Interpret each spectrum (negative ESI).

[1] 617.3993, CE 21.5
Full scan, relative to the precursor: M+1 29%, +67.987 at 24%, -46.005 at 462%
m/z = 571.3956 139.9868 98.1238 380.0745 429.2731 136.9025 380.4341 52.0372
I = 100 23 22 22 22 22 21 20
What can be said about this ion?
Ranked ion formulas (unconfirmed): C43H53O3- 0.24; C27H63N4O5P2S- 0.21. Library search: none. It comes off at 833 s.

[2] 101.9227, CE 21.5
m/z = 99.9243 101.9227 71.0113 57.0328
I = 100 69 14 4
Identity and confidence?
Reads as inorganic or metal-containing ion. Confidence 0.65. The spectrum may be mixed. It comes off at 903 s.

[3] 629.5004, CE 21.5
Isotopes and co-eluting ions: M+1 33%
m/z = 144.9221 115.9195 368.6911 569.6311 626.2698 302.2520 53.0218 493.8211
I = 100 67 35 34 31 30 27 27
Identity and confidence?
Reads as inorganic or metal-containing ion. Confidence 0.65. It comes off at 972 s.

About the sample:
Source: Solanum lycopersicum
Instrument: Thermo Q Exactive Plus Orbitrap
Sample metadata: treatment: control (no waterlogging); strain: Moneymaker; extract: isopropanol/chloroform/methanol lipid extraction; method: C30 reversed phase, negative mode; material: roots; chromatography: Reversed phase; Thermo Accucore C30 (150 x 2.1mm,2.6um)
Study: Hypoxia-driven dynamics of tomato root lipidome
